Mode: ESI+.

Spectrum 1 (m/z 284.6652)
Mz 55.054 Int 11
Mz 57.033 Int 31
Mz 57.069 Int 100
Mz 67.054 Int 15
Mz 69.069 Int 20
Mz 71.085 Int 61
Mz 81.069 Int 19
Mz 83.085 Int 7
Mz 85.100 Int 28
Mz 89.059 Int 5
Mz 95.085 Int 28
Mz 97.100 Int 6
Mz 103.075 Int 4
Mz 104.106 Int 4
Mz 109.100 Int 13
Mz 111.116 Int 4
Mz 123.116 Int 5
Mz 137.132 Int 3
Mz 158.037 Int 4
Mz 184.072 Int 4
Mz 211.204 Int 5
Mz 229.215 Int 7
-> By mass alone: 83.085 C6H11+, 81.069 C6H9+, 71.085 C5H11+, 69.069 C5H9+, 67.054 C5H7+, 57.069 C4H9+, 57.033 C3H5O+, 55.054 C4H7+. tR 13.2 min.

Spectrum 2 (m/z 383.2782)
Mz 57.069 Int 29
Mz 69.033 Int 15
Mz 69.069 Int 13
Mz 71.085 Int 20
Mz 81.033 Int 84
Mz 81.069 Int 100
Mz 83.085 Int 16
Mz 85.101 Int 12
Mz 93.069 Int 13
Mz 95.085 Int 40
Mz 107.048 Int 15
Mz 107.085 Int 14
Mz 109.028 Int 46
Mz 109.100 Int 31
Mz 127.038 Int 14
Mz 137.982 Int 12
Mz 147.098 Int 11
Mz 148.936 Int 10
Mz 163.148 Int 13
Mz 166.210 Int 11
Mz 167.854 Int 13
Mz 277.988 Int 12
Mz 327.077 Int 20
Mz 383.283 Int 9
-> Tentative composition C22H39O5+. Confidence 0.50. tR 13.3 min.
Peak assignments: 57.069 C4H9+; 69.033 C4H5O+; 69.069 C5H9+; 71.085 C5H11+; 81.033 C5H5O+; 81.069 C6H9+; 83.085 C6H11+; 85.101 C6H13+; 93.069 C7H9+; 95.085 C7H11+; 107.048 C7H7O+; 107.085 C8H11+; 109.028 C6H5O2+; 109.100 C8H13+; 127.038 C6H7O3+; 163.148 C12H19+

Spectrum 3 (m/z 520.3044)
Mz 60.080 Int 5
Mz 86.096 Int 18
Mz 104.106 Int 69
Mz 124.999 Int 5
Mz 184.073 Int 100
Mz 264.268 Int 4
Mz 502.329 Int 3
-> By mass alone: 104.106 C5H14NO+, 86.096 C5H12N+. Commonly read as 104.106 (choline), though other structures fit. tR 13.3 min.

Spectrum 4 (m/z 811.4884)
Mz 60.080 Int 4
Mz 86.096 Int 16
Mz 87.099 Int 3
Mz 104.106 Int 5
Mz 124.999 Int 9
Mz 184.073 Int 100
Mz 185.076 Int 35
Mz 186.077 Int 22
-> By mass alone: 104.106 C5H14NO+, 86.096 C5H12N+. tR 13.3 min.

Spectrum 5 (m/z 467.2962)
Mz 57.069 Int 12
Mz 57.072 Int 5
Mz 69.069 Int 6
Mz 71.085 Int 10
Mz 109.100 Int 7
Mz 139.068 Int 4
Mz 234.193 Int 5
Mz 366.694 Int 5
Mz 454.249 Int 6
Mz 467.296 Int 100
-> Tentative composition C24H44NaO7+. tR 13.4 min.
Peak assignments: 57.069 C4H9+; 69.069 C5H9+; 71.085 C5H11+; 109.100 C8H13+; 467.296 precursor

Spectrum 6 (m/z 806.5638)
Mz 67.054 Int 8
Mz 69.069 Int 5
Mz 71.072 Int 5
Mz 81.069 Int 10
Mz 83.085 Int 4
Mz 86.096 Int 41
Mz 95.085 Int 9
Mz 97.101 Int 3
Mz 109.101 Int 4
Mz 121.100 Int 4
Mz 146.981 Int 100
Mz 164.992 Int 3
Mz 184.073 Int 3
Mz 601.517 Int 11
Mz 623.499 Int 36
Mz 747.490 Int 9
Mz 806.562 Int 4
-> Ion C44H82NNaO8P+, likely [M+Na]+ of C44H82NO8P; structure open. Likely class: Glycerophospholipids. Confidence 0.83. tR 13.4 min.
Peak assignments: 67.054 C5H7+; 69.069 C5H9+; 81.069 C6H9+; 83.085 C6H11+; 86.096 C5H12N+; 95.085 C7H11+; 109.101 C8H13+; 146.981 C2H5NaO4P+; 747.490 C41H73NaO8P+ (C3H9N lost); 806.562 precursor

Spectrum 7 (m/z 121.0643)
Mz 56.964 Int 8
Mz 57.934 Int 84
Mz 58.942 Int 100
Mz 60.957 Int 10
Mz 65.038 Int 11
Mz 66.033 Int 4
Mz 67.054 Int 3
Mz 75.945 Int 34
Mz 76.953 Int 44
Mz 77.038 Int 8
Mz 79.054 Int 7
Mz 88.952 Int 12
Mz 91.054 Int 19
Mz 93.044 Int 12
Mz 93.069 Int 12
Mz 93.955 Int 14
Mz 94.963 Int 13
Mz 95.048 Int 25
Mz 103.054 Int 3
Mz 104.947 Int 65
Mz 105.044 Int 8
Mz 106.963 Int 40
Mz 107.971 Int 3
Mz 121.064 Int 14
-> Tentative composition C8H9O+. Much of the strong signal is not assigned to this ion. tR 13.4 min.

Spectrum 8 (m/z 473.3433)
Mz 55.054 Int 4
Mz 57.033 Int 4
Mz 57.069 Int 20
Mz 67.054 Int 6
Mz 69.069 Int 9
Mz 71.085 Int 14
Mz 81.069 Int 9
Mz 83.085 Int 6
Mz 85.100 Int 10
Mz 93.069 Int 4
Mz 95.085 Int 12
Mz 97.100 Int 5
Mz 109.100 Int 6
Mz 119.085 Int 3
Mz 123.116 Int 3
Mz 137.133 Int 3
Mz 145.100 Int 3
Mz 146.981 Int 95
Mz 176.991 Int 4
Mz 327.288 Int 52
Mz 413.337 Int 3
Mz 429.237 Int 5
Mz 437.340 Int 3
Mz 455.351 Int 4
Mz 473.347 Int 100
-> By mass alone: 109.100 C8H13+, 97.100 C7H13+, 95.085 C7H11+, 85.100 C6H13+, 83.085 C6H11+, 81.069 C6H9+, 71.085 C5H11+, 69.069 C5H9+, 67.054 C5H7+, 57.069 C4H9+. tR 13.4 min.

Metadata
Species: Homo sapiens
Mass spectrometer: Orbitrap Fusion Lumos
Study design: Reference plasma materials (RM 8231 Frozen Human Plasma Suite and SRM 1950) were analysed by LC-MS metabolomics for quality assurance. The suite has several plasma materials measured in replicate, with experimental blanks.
Method: C18 HSS T3, positive mode
Material: plasma (NIST SRM 1950)
Extract: cold ethanol protein precipitation
Project: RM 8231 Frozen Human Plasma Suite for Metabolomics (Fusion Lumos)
